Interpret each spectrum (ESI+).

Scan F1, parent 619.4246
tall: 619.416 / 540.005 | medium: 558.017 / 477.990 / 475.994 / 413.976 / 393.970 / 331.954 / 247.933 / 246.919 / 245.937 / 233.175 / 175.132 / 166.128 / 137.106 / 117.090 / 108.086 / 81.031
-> Low-mass fragments fit 137.106 C8H13N2+. Observed at 519 s.

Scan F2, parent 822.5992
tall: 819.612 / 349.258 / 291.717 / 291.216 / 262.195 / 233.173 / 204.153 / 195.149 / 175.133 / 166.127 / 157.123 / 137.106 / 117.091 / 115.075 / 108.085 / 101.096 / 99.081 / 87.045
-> Best ion formula, uncertain: C47H85NO8P+. Observed at 517 s.
Peak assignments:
m/z 87.045 C4H7O2+
m/z 99.081 C6H11O+
m/z 101.096 C6H13O+
m/z 115.075 C6H11O2+
m/z 117.091 C6H13O2+
m/z 157.123 C9H17O2+
m/z 175.133 C9H19O3+
m/z 233.173 C12H25O4+
m/z 291.216 C15H31O5+

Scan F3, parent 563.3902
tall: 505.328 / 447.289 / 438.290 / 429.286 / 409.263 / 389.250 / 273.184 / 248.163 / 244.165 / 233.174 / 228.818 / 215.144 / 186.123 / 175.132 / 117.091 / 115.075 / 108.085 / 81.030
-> Low-mass fragments fit 117.091 C6H13O2+, 115.075 C6H11O2+. Observed at 518 s.

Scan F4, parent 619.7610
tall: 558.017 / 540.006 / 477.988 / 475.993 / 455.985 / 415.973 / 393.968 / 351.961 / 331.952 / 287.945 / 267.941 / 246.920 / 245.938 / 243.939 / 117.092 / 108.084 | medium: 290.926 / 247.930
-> Unknown. Observed at 518 s.

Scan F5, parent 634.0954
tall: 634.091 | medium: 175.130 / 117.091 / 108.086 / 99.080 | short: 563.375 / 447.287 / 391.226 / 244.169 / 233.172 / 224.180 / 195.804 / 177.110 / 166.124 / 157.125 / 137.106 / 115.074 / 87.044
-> Low-mass fragments fit 137.106 C8H13N2+, 117.091 C6H13O2+, 87.044 C4H7O2+. Observed at 518 s.

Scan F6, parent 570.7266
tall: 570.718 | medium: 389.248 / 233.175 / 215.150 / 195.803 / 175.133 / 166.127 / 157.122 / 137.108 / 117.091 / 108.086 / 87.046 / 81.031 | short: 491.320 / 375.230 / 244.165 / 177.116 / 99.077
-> Low-mass fragments fit 157.122 C9H17O2+, 137.108 C8H13N2+, 117.091 C6H13O2+. Observed at 517 s.

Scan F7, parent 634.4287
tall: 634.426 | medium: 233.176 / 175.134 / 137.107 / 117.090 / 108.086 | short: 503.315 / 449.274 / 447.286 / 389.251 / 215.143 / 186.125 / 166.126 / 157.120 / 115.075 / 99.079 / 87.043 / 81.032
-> Low-mass fragments fit 137.107 C8H13N2+, 115.075 C6H11O2+, 87.043 C4H7O2+. Observed at 517 s.

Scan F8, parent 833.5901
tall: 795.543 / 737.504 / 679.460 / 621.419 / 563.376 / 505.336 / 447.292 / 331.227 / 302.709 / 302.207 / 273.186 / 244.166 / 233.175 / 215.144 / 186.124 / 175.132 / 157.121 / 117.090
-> Unassigned. Observed at 517 s.
